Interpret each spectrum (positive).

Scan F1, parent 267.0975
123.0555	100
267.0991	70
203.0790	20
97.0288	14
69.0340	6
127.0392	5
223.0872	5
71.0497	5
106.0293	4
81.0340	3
Ion C12H15N2O5+, likely [M]+ of C12H15N2O5; structure open. tR 0.3 min.
Peak formulas, by exact mass: 267.0991 C12H15N2O5+ (precursor); 127.0392 C6H7O3+ (C6H8N2O2 lost); 123.0555 C6H7N2O+ (C6H8O4 lost); 106.0293 C6H4NO+ (C6H11NO4 lost); 97.0288 C5H5O2+ (C7H10N2O3 lost); 71.0497 C4H7O+ (C8H8N2O4 lost); 69.0340 C4H5O+ (C8H10N2O4 lost)

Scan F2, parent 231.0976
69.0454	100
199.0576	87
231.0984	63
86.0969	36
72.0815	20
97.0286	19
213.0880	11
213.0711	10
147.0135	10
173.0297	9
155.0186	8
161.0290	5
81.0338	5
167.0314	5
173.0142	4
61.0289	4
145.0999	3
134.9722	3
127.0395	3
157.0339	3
Ion C9H15N2O5+, likely [M+H]+ of C9H14N2O5; structure open. tR 0.3 min.
Chance of each structure for C9H14N2O5 [M+H]+: 10% 2-(hydroxymethyl)-6-imidazol-1-yloxane-3,4,5-triol, OCC1OC(n2ccnc2)C(O)C(O)C1O; 5% 2-(hydroxymethyl)-6-pyrazol-1-yloxane-3,4,5-triol, OCC1OC(n2cccn2)C(O)C(O)C1O; 3% OC1OC(Cn2ccnc2)C(O)C(O)C1O (in silico); 82% other
Peak formulas, by exact mass: 231.0984 C9H15N2O5+ (precursor); 213.0880 C9H13N2O4+ (H2O lost); 97.0286 C5H5O2+ (C4H10N2O3 lost); 86.0969 C5H12N+ (C4H3NO5 lost); 81.0338 C5H5O+ (C4H10N2O4 lost); 72.0815 C4H10N+ (C5H5NO5 lost); 69.0454 C3H5N2+ (C6H10O5 lost)

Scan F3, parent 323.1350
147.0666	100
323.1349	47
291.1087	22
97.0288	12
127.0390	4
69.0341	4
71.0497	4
Best ion formula, uncertain: C14H19N4O5+. tR 0.3 min.
Peak formulas, by exact mass: 323.1349 C14H19N4O5+ (precursor); 291.1087 C13H15N4O4+ (CH4O lost); 147.0666 C7H7N4+ (C7H12O5 lost); 127.0390 C6H7O3+ (C8H12N4O2 lost); 97.0288 C5H5O2+

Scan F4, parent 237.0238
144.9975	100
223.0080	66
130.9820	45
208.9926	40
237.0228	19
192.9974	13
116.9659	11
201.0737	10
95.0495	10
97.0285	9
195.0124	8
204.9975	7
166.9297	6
Losses from the precursor: C2H4 to 208.9926. Low-mass fragments fit 95.0495 C6H7O+. Formula: undetermined. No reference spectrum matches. tR 0.4 min.

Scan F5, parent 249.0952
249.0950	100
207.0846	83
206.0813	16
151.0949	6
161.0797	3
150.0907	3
The ion is C13H14NO4+. What was isolated is the M+1 isotope of that ion. tR 2.6 min.

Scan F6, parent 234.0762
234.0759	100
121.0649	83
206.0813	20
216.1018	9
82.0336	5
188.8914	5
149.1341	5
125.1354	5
Ion C12H12NO4+, likely [M+H]+ of C12H11NO4; structure open. tR 2.7 min.
Peak formulas, by exact mass: 234.0759 C12H12NO4+ (precursor); 206.0813 C11H12NO3+ (CO lost); 121.0649 C8H9O+ (C4H3NO3 lost)

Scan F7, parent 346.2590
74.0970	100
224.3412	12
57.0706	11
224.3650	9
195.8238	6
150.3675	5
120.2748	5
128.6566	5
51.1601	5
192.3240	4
Best ion formula, uncertain: C18H36NO5+. tR 3.7 min.
Peak formulas, by exact mass: 74.0970 C4H12N+; 57.0706 C4H9+

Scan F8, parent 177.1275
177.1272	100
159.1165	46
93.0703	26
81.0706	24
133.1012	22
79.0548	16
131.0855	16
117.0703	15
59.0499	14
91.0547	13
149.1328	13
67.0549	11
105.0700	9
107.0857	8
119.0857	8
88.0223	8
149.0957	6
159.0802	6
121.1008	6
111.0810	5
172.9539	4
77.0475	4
Ion C12H17O+, likely [M+H]+ of C12H16O; structure open. tR 4.1 min.
Peak formulas, by exact mass: 177.1272 C12H17O+ (precursor); 159.1165 C12H15+ (H2O lost); 149.1328 C11H17+ (CO lost); 149.0957 C10H13O+ (C2H4 lost); 133.1012 C10H13+ (C2H4O lost); 131.0855 C10H11+ (C2H6O lost); 121.1008 C9H13+ (C3H4O lost); 119.0857 C9H11+ (C3H6O lost); 117.0703 C9H9+ (C3H8O lost); 111.0810 C7H11O+ (C5H6 lost); 107.0857 C8H11+ (C4H6O lost); 105.0700 C8H9+ (C4H8O lost); 93.0703 C7H9+ (C5H8O lost); 91.0547 C7H7+ (C5H10O lost); 81.0706 C6H9+ (C6H8O lost); 79.0548 C6H7+ (C6H10O lost); 67.0549 C5H7+ (C7H10O lost); 59.0499 C3H7O+ (C9H10 lost)

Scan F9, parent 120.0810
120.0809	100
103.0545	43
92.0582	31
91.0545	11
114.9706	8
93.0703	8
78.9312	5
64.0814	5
The ion is C8H10N+. This scan alone may not settle the call. tR 4.6 min.
Peak formulas, by exact mass: 120.0809 C8H10N+ (precursor); 103.0545 C8H7+ (NH3 lost); 93.0703 C7H9+ (HCN lost); 91.0545 C7H7+ (CH3N lost)

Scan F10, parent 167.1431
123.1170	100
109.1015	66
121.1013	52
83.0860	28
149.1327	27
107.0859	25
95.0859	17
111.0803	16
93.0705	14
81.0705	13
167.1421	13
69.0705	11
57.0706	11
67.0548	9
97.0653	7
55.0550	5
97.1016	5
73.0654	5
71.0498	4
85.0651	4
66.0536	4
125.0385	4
Ion C11H19O+, likely [M+H]+ of C11H18O; structure open. tR 4.9 min.
Chance of each structure for C11H18O [M+H]+: 39% 2,6,6-Trimethyl-1-cyclohexene-1-acetaldehyde, CC1=C(CC=O)C(C)(C)CCC1; 6% 3-(2,2,3-trimethylcyclopent-3-en-1-yl)propanal, CC1=CCC(CCC=O)C1(C)C; 5% 1-[(1R,2S)-1,2,4-trimethylcyclohex-3-en-1-yl]ethanone, CC(=O)C1(C)CCC(C)=CC1C; 4% 2-(3,5,5-trimethylcyclohex-2-en-1-yl)acetaldehyde, CC1=CC(CC=O)CC(C)(C)C1; 4% CC(C)=CC1C(CC=O)C1(C)C; 42% other
Peak formulas, by exact mass: 167.1421 C11H19O+ (precursor); 149.1327 C11H17+ (H2O lost); 123.1170 C9H15+ (C2H4O lost); 121.1013 C9H13+ (C2H6O lost); 111.0803 C7H11O+ (C4H8 lost); 109.1015 C8H13+ (C3H6O lost); 107.0859 C8H11+ (C3H8O lost); 97.1016 C7H13+ (C4H6O lost); 97.0653 C6H9O+ (C5H10 lost); 95.0859 C7H11+ (C4H8O lost); 93.0705 C7H9+ (C4H10O lost); 83.0860 C6H11+ (C5H8O lost); 81.0705 C6H9+ (C5H10O lost); 73.0654 C4H9O+ (C7H10 lost); 71.0498 C4H7O+ (C7H12 lost); 69.0705 C5H9+ (C6H10O lost); 67.0548 C5H7+ (C6H12O lost); 57.0706 C4H9+ (C7H10O lost); 55.0550 C4H7+ (C7H12O lost)

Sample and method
The study covers: Botrytis cinerea, Bacillus subtilis
Acquired on: Q Exactive HF
Study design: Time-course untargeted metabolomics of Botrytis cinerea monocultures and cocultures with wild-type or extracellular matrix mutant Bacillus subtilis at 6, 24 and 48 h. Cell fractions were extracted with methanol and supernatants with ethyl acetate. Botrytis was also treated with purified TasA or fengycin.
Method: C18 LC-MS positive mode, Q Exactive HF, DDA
Title: Botrytis-Bacillus - Interaction
